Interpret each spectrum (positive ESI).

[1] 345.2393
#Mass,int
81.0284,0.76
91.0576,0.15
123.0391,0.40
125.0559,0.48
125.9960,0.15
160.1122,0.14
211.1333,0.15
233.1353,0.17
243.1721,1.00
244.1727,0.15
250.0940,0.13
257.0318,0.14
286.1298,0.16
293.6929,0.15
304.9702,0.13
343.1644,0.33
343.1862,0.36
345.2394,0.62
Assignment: Ion formula probably C20H34NaO3+. Some main peaks are unassigned, so the spectrum may be mixed. Observed at 731 s.

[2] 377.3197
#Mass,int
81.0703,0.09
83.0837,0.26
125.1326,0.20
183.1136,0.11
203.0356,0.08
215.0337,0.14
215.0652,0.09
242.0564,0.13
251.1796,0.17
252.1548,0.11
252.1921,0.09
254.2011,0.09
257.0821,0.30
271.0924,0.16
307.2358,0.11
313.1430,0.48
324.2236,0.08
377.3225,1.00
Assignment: Low-mass fragments fit 125.1326 C9H17+, 81.0703 C6H9+. No confident formula. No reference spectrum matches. Observed at 724 s.

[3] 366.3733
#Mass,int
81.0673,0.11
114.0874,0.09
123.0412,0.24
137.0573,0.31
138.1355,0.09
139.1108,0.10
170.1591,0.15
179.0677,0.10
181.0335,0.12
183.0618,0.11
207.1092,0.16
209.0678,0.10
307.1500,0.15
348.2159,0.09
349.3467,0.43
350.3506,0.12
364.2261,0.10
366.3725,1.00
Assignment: Ion formula C24H48NO+; adduct and structure open. This scan alone may not settle the call. Observed at 730 s.

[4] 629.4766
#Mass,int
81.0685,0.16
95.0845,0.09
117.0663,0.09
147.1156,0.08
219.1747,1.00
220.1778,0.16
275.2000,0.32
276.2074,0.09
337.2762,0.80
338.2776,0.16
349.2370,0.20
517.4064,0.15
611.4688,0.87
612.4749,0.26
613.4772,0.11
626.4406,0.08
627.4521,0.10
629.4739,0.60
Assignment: Ion formula probably C39H65O6+. This scan alone may not settle the call. Observed at 732 s.

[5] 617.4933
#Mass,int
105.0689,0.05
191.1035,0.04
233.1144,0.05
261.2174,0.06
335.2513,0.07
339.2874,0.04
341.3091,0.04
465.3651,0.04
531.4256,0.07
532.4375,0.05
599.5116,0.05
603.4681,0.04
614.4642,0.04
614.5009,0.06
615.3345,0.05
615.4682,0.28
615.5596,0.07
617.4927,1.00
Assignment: Low-mass fragments fit 105.0689 C8H9+. No confident formula. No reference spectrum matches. Observed at 723 s.

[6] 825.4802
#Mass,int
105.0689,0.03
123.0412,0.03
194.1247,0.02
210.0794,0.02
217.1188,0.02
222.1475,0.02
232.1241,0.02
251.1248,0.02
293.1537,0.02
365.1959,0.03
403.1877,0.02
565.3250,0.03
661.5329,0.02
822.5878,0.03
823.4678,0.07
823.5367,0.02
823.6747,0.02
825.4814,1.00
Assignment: Low-mass fragments fit 105.0689 C8H9+. No confident formula. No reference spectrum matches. Observed at 729 s.

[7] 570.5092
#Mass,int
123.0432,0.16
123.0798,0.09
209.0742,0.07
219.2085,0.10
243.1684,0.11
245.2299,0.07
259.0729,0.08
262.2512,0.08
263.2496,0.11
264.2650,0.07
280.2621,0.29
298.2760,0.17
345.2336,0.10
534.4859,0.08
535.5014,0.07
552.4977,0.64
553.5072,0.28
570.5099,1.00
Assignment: Tentatively the lipid Cer 34:1;O4 (C34H67NO5, [M+H]+). Observed at 723 s.

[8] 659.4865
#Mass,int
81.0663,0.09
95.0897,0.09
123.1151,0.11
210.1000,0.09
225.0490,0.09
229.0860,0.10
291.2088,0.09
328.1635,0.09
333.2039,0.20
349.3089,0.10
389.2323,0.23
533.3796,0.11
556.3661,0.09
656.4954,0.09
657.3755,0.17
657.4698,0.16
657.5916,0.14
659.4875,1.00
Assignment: Ion formula probably C40H67O7+. This scan alone may not settle the call. Observed at 731 s.

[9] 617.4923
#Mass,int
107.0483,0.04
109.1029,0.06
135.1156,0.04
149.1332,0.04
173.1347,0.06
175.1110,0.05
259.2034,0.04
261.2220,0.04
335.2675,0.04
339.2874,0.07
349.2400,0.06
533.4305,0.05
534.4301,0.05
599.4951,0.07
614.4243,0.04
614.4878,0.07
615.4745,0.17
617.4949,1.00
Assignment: Low-mass fragments fit 135.1156 C10H15+. No confident formula. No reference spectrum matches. Observed at 722 s.

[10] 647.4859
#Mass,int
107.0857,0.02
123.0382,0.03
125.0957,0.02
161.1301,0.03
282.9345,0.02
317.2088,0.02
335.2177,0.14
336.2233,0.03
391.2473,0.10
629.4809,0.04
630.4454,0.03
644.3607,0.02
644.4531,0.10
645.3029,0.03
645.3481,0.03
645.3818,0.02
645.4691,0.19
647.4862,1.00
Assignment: Ion formula probably C39H67O7+. Observed at 724 s.

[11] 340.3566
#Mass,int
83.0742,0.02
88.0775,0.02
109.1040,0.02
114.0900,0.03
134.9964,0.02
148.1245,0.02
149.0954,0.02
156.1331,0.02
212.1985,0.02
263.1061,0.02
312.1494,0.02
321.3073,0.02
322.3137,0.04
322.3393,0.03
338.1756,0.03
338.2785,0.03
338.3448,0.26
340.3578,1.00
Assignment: Ion formula C22H46NO+; adduct and structure open. This scan alone may not settle the call. Observed at 725 s.

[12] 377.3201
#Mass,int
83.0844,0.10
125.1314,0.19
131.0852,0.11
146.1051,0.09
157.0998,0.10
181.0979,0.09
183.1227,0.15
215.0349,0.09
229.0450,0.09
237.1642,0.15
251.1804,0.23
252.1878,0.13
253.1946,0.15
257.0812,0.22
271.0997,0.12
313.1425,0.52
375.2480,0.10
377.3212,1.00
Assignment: Low-mass fragments fit 157.0998 C12H13+, 131.0852 C10H11+, 125.1314 C9H17+, 83.0844 C6H11+. No confident formula. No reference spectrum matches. Observed at 725 s.

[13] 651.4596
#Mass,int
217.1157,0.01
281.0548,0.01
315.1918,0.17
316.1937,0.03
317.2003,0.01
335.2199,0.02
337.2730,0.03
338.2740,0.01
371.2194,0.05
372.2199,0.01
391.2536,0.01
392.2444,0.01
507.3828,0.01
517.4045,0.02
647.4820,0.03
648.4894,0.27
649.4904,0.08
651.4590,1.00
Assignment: Ion formula probably C39H64NaO6+. This ion alone may not settle the call. Observed at 730 s.

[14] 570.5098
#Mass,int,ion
81.0304,0.07,
95.0862,0.12,
97.1011,0.08,C7H13+
109.1019,0.06,
135.1161,0.11,C10H15+
245.2243,0.08,C18H29+
262.2531,0.34,
263.2465,0.06,
272.2592,0.12,
280.2619,0.42,C18H34NO+
281.2668,0.16,
298.2709,0.28,
316.2872,0.06,
345.2362,0.08,
534.4852,0.27,C34H64NO3+
552.4969,0.91,C34H66NO4+
553.5002,0.50,
570.5096,1.00,C34H68NO5+ (precursor)
Assignment: Ion C34H68NO5+, likely [M+H]+ of C34H67NO5; structure open. Class: Sphingolipids. This scan alone may not settle the call. (p = 0.92). Observed at 724 s.

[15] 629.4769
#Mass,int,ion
81.0693,0.14,C6H9+
91.0516,0.10,
95.0855,0.15,C7H11+
97.0645,0.09,C6H9O+
119.0853,0.09,C9H11+
133.0984,0.13,
219.1736,1.00,C15H23O+
220.1749,0.25,
275.1986,0.30,C18H27O2+
337.2735,0.78,C21H37O3+
338.2834,0.25,
349.2374,0.32,C21H33O4+
350.2445,0.09,
611.4675,0.76,
612.4669,0.41,
613.4762,0.08,
627.4611,0.23,
629.4742,0.44,C39H65O6+ (precursor)
Assignment: Ion formula probably C39H65O6+. This scan alone may not settle the call. (p = 0.80). Observed at 731 s.
Candidates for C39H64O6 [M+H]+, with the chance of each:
0.10 CCCCCCCCCCCCCCCCCC(=O)OCC(=O)C1(O)CCC2C3CCC4=CC(=O)CCC4(C)C3C(O)CC21C
0.04 CCCCCCCCCC=CC=CC=CC=CC(C(=O)CCCCCCC)=C(C(=O)C(=O)CCCCCCC)C(O)C(O)CO
0.86 something else

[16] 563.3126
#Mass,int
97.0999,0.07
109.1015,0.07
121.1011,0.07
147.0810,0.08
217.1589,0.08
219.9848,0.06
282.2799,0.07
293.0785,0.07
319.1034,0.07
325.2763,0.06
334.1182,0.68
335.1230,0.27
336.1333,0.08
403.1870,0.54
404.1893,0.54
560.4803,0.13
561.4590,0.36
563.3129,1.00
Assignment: Low-mass fragments fit 121.1011 C9H13+. No confident formula. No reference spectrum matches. Observed at 730 s.

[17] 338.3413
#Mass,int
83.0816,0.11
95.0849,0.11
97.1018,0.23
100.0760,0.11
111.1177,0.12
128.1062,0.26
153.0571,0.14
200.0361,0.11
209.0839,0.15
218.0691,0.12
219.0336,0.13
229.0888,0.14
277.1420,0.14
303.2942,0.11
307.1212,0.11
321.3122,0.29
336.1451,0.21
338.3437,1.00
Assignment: Low-mass fragments fit 95.0849 C7H11+. No confident formula. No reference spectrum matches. Observed at 723 s.

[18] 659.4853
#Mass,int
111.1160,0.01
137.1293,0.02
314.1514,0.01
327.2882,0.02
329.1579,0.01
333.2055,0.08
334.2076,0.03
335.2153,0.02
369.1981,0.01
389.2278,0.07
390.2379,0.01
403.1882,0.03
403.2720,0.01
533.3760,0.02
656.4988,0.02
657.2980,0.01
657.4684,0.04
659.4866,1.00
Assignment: Ion formula probably C40H67O7+. This scan alone may not settle the call. Observed at 729 s.

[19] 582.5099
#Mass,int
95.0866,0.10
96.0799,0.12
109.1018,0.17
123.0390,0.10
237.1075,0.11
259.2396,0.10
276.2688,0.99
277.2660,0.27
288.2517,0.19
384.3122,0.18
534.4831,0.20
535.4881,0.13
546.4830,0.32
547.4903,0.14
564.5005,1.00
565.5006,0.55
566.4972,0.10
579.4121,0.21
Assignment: Ion formula C35H68NO5+; adduct and structure open. This scan alone may not settle the call. Observed at 727 s.

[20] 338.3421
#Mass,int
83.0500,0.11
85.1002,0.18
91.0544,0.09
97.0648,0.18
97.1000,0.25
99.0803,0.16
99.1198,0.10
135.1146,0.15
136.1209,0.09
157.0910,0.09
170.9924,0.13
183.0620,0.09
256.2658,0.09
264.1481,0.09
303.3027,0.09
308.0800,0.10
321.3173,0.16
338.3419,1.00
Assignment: Ion formula probably C22H44NO+. This scan alone may not settle the call. Observed at 725 s.

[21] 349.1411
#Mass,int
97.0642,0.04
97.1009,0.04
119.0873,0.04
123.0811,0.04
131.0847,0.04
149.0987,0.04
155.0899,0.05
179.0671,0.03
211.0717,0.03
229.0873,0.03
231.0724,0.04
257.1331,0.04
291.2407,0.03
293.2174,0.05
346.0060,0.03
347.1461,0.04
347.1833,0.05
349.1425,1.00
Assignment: Low-mass fragments fit 131.0847 C10H11+, 97.1009 C7H13+, 97.0642 C6H9O+. No confident formula. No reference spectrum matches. Observed at 723 s.

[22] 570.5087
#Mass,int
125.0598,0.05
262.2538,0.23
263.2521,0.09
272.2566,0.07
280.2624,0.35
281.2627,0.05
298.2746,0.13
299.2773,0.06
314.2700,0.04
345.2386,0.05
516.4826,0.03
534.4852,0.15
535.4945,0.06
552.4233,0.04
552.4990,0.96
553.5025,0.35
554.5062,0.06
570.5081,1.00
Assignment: Ion formula C34H68NO5+; adduct and structure open. This scan alone may not settle the call. Observed at 726 s.

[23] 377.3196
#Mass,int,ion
81.0688,0.04,C6H9+
83.0845,0.07,C6H11+
125.1328,0.14,C9H17+
155.0838,0.03,C12H11+
157.1022,0.05,
177.1624,0.02,C13H21+
183.1154,0.07,C14H15+
197.1333,0.03,
199.1482,0.05,C15H19+
213.1611,0.03,
251.1800,0.09,
252.1853,0.09,C19H24+•
253.1939,0.14,C19H25+
271.0958,0.03,
283.2405,0.03,C21H31+
293.2266,0.08,
313.1418,0.10,
377.3194,1.00,C28H41+ (precursor)
Assignment: Ion formula probably C28H41+. This scan alone may not settle the call. (p = 0.82). Observed at 727 s.

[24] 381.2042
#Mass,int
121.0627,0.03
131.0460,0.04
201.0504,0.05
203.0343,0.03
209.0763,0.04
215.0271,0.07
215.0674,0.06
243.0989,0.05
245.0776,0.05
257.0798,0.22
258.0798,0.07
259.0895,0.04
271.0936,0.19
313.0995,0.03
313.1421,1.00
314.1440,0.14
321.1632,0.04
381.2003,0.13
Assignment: Ion formula probably C22H30NaO4+. This scan alone may not settle the call. Observed at 731 s.

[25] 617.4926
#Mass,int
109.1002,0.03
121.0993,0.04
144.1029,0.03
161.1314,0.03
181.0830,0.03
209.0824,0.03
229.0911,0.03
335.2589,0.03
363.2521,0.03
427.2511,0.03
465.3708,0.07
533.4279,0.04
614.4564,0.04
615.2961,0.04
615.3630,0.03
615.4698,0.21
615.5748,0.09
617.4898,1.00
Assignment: Low-mass fragments fit 161.1314 C12H17+, 109.1002 C8H13+. No confident formula. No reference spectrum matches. Observed at 724 s.

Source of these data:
Organism: Citrus sinensis
MS platform: maXis 4G
Preparation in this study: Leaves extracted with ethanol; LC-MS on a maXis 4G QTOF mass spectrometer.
Extract: ethanol
Material: leaf
Method: maXis 4G LC-MS
Dataset: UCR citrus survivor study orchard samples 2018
